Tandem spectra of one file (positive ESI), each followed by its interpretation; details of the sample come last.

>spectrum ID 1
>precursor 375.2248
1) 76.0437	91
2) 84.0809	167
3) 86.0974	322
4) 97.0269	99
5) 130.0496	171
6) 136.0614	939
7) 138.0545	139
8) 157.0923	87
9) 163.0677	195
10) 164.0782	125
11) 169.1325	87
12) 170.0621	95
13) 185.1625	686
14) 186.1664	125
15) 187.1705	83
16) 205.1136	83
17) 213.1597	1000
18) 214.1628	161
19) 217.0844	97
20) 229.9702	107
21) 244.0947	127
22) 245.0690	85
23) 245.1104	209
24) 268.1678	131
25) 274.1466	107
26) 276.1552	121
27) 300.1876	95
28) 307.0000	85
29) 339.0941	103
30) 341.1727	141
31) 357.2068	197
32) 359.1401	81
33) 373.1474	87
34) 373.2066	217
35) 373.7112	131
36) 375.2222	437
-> Low-mass fragments fit 130.0496 C5H8NO3+, 84.0809 C5H10N+. Often a marker: 84.0809 (lysine or pipecolate immonium); isomers are possible. RT = 3.1 min

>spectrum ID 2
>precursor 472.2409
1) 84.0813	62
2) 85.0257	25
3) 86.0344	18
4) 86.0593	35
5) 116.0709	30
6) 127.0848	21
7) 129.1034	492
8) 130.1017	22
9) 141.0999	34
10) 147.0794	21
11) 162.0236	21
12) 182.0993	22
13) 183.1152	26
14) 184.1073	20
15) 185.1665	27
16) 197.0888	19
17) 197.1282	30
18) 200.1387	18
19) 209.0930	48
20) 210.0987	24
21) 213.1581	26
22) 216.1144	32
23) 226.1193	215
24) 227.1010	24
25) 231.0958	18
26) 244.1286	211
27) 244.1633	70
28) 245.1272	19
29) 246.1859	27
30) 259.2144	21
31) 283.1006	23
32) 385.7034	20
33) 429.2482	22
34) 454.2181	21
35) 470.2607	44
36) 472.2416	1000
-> C20H34N5O8+; most likely C20H33N5O8 as [M+H]+. No structure assigned. RT = 3.2 min

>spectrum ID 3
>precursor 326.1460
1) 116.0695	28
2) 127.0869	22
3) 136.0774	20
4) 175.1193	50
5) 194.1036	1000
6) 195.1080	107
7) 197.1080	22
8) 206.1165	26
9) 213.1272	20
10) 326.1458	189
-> Precursor loses C5H8O4 to 194.1036. RT = 3.2 min

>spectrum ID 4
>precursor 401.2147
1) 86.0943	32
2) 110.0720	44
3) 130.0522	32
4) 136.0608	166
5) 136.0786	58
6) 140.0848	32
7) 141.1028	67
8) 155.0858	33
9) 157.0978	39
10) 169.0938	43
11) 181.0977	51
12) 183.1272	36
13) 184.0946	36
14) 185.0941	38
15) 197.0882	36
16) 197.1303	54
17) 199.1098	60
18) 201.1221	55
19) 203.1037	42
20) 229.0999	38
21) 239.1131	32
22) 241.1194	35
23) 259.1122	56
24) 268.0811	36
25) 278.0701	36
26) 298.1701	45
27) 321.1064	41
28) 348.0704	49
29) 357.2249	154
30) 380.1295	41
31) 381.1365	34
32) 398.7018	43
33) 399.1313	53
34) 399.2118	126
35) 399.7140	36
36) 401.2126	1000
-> Precursor loses CO2 to 357.2249. Low-mass fragments fit 155.0858 C12H11+, 141.1028 C7H13N2O+. RT = 3.2 min

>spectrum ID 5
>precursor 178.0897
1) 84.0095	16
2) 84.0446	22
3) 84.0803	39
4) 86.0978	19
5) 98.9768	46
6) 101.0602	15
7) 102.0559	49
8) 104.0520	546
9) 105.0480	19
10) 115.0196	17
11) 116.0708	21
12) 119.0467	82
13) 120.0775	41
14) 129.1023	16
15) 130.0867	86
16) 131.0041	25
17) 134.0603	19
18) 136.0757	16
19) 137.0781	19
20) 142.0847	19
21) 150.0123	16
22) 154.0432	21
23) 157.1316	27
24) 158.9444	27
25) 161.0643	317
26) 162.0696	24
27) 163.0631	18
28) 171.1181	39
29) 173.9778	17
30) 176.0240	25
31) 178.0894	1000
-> Best ion formula, uncertain: C7H16NO2S+. This spectrum alone may not be enough to confirm it. Estimated probability 0.69. RT = 3.3 min.
Peak formulas, by exact mass: 84.0446 C4H6NO+ (loss of C3H10OS) | 84.0803 C5H10N+ (loss of C2H6O2S) | 102.0559 C4H8NO2+ (loss of C3H8S) | 104.0520 C4H10NS+ (loss of C3H6O2) | 130.0867 C6H12NO2+ (loss of CH4S) | 161.0643 C7H13O2S+ (loss of NH3) | 178.0894 C7H16NO2S+ precursor
Structure candidates for C7H15NO2S [M+H]+, most likely first: Dihomomethionine, CSCCCCC(N)C(=O)O, p=0.12 | none of these, p=0.88

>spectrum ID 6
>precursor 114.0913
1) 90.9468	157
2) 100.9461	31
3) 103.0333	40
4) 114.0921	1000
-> Ion formula C6H12NO+; adduct and structure open. RT = 3.3 min

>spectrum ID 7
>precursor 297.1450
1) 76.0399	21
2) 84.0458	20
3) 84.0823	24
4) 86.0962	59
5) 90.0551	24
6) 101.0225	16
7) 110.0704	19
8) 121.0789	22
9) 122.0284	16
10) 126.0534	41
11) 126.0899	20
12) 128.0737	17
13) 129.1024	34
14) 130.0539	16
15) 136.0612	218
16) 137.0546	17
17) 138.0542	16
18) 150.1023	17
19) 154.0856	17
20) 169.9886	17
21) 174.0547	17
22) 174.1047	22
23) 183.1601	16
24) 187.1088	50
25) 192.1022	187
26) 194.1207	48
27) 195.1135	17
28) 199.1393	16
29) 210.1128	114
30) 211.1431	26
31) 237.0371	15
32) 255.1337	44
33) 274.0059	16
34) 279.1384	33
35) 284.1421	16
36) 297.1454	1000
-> Best ion formula, uncertain: C14H21N2O5+. This spectrum alone may not be enough to confirm it. Estimated probability 0.52. RT = 3.3 min.
Peak formulas, by exact mass: 76.0399 C2H6NO2+ | 86.0962 C5H12N+ | 90.0551 C3H8NO2+ | 101.0225 C4H5O3+ (loss of C10H16N2O2) | 129.1024 C6H13N2O+ (loss of C8H8O4) | 136.0612 C4H10NO4+ (loss of C10H11NO) | 138.0542 C7H8NO2+ (loss of C7H13NO3) | 154.0856 C8H12NO2+ (loss of C6H9NO3) | 174.1047 C12H14O+• | 187.1088 C8H15N2O3+ (loss of C6H6O2) | 192.1022 C11H14NO2+ (loss of C3H7NO3) | 195.1135 C10H15N2O2+ (loss of C4H6O3) | 210.1128 C11H16NO3+ (loss of C3H5NO2) | 255.1337 C12H19N2O4+ (loss of C2H2O) | 297.1454 C14H21N2O5+ precursor

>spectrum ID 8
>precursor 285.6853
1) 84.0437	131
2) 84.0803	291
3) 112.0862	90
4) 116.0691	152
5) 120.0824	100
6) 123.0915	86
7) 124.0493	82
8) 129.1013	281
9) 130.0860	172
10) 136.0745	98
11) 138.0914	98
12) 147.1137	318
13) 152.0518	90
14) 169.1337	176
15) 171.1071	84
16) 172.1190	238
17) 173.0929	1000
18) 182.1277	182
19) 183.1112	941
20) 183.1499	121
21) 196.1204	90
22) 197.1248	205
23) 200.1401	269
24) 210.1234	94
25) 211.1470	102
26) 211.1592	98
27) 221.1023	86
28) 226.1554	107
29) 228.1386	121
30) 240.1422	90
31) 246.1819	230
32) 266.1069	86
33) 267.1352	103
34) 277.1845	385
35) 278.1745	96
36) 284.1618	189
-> Low-mass fragments fit 84.0803 C5H10N+. Often a marker: 84.0803 (lysine or pipecolate immonium); isomers are possible. RT = 3.3 min

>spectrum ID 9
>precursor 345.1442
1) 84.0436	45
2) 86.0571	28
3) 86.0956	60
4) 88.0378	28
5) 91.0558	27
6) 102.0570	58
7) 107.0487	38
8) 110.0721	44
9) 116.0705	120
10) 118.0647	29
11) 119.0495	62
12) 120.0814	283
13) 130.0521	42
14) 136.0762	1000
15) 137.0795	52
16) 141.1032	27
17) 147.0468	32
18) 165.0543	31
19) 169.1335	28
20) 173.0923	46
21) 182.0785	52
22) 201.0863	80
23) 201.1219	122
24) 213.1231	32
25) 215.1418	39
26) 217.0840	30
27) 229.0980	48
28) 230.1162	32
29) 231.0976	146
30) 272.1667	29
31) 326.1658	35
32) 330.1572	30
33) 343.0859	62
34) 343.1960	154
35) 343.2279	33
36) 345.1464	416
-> Likely Tyr-Tyr, NC(Cc1ccc(O)cc1)C(=O)NC(Cc1ccc(O)cc1)C(=O)O or a close isomer (C18H20N2O5, [M+H]+). Likely class: Carboxylic acids and derivatives. Estimated probability 0.74. RT = 3.3 min.
Peak formulas, by exact mass: 84.0436 C4H6NO+ | 86.0956 C5H12N+ | 116.0705 C5H10NO2+ | 119.0495 C8H7O+ | 120.0814 C8H10N+ | 136.0762 C8H10NO+ | 173.0923 C7H13N2O3+ (loss of C11H8O2) | 201.0863 C8H13N2O4+ (loss of C10H8O) | 229.0980 C13H13N2O2+ (loss of C5H8O3) | 231.0976 C9H15N2O5+ (loss of C9H6) | 345.1464 C18H21N2O5+ precursor
Structure candidates for C18H20N2O5 [M+H]+, most likely first: Tyr-Tyr, NC(Cc1ccc(O)cc1)C(=O)NC(Cc1ccc(O)cc1)C(=O)O, p=0.45 | none of these, p=0.55

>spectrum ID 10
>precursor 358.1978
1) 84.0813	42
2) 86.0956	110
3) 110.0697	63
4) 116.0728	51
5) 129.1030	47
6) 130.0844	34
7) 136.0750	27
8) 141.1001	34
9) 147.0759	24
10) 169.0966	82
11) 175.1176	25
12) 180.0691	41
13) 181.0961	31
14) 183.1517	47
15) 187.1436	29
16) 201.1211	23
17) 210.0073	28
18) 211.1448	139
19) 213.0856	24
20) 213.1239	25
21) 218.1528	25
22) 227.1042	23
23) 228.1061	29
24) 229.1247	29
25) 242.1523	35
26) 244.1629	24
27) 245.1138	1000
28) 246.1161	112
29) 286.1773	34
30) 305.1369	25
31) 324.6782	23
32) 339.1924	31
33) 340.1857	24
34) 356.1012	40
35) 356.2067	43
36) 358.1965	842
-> C16H28N3O6+; most likely C16H27N3O6 as [M+H]+. No structure assigned. Estimated probability 0.86. RT = 3.4 min.
Peak formulas, by exact mass: 84.0813 C5H10N+ | 86.0956 C5H12N+ | 129.1030 C6H13N2O+ | 169.0966 C8H13N2O2+ (loss of C8H15NO4) | 211.1448 C11H19N2O2+ (loss of C5H9NO4) | 245.1138 C10H17N2O5+ (loss of C6H11NO) | 358.1965 C16H28N3O6+ precursor
Structure candidates for C16H27N3O6 [M+H]+, most likely first: Ile-Pro-Glu, CCC(C)C(N)C(=O)N1CCCC1C(=O)NC(CCC(=O)O)C(=O)O, p=0.13 | Leu-Pro-Glu, CC(C)CC(N)C(=O)N1CCCC1C(=O)NC(CCC(=O)O)C(=O)O, p=0.12 | Ile-Glu-Pro, CCC(C)C(N)C(=O)NC(CCC(=O)O)C(=O)N1CCCC1C(=O)O, p=0.05 | CCC(C)C(N)C(=O)N1CCCC1C(=O)NC(C(=O)O)C(C)C(=O)O (in silico), p=0.04 | none of these, p=0.66

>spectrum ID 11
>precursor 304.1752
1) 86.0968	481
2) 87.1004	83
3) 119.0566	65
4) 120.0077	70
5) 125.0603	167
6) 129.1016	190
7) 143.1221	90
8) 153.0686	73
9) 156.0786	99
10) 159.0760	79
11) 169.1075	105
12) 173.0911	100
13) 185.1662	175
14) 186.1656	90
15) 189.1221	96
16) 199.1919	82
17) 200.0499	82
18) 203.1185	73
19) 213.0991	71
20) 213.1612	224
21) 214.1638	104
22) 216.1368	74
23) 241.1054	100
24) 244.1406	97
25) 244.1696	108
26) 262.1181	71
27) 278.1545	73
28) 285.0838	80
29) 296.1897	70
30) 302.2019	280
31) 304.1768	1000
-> Best ion formula, uncertain: C14H26NO6+. A better scan would help confirm this. RT = 3.4 min

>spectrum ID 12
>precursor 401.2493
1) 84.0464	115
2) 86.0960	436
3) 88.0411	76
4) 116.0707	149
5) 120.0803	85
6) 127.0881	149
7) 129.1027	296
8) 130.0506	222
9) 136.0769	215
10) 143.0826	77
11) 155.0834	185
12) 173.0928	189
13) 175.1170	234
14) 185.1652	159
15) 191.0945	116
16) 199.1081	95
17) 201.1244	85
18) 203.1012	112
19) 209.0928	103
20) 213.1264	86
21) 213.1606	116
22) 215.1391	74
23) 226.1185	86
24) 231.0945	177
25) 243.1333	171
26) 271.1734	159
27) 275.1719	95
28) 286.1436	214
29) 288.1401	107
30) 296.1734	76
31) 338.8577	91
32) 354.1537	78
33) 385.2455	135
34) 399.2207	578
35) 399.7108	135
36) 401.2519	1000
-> Low-mass fragments fit 130.0506 C5H8NO3+, 129.1027 C6H13N2O+, 120.0803 C8H10N+, 116.0707 C5H10NO2+, 86.0960 C5H12N+. Often a marker: 86.0960 (leucine or isoleucine immonium); isomers are possible. RT = 3.5 min

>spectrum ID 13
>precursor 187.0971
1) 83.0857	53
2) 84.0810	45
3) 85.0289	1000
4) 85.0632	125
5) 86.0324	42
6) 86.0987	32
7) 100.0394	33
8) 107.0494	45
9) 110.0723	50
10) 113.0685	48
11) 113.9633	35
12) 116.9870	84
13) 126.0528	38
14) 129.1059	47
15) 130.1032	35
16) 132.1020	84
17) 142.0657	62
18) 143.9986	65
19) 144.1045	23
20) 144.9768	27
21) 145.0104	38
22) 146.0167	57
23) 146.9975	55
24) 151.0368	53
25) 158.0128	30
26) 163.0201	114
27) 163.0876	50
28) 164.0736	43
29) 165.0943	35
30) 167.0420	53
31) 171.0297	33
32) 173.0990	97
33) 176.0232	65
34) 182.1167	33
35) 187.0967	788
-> Best ion formula, uncertain: C9H15O4+. Estimated probability 0.53. RT = 3.6 min.
Peak formulas, by exact mass: 83.0857 C6H11+ (loss of C3H4O4) | 85.0289 C4H5O2+ (loss of C5H10O2) | 107.0494 C7H7O+ (loss of C2H8O3) | 187.0967 C9H15O4+ precursor

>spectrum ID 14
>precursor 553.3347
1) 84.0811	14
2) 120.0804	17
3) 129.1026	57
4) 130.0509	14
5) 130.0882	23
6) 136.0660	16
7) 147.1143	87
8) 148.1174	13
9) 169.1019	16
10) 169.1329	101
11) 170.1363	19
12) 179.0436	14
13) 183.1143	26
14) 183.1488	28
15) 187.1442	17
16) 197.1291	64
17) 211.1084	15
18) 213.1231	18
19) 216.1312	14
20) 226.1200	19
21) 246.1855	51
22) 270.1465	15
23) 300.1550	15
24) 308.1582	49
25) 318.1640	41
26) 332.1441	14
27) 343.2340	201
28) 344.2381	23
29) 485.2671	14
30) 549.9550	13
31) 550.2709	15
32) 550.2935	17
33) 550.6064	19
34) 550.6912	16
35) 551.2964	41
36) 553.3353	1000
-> Low-mass fragments fit 169.1019 C13H13+, 129.1026 C6H13N2O+, 120.0804 C8H10N+, 84.0811 C5H10N+. RT = 3.8 min

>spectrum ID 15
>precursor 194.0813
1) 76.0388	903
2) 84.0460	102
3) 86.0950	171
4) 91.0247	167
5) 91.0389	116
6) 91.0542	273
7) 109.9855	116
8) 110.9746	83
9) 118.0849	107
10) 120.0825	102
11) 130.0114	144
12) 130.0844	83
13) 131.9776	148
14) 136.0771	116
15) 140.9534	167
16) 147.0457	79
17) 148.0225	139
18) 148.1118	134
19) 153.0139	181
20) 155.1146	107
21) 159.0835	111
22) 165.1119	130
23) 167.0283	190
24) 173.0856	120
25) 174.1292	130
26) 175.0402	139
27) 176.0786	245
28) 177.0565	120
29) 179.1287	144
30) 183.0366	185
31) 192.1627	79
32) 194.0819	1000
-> Ion formula C10H12NO3+; adduct and structure open. RT = 3.8 min

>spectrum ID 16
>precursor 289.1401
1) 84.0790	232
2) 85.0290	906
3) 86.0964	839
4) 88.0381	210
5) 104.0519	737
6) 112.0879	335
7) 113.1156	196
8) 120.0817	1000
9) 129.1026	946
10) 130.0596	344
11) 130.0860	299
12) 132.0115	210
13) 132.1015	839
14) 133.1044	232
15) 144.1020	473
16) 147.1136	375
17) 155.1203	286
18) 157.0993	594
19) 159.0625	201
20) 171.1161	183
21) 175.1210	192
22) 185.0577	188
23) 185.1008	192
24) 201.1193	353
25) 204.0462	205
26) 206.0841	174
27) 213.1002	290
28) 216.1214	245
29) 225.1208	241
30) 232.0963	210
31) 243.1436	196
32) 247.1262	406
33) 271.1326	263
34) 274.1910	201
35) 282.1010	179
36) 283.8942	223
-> C12H21N2O6+; most likely C12H20N2O6 as [M+H]+. No structure assigned. Likely class: Carboxylic acids and derivatives. A better scan would help confirm this. Estimated probability 0.92. RT = 3.8 min.
Peak formulas, by exact mass: 85.0290 C4H5O2+ | 86.0964 C5H12N+ | 120.0817 C8H10N+ (loss of C4H11NO6) | 129.1026 C6H13N2O+ (loss of C6H8O5) | 130.0860 C6H12NO2+ (loss of C6H9NO4) | 132.1015 C6H14NO2+ (loss of C6H7NO4) | 144.1020 C7H14NO2+ (loss of C5H7NO4) | 147.1136 C6H15N2O2+ (loss of C6H6O4) | 213.1002 C10H15NO4+•

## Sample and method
MS platform: maXis
Study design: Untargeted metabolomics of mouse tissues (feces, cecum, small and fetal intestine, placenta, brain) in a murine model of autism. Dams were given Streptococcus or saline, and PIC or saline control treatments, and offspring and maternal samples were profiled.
This injection: run type: pooled QC
Project: CalTech murine model autism study
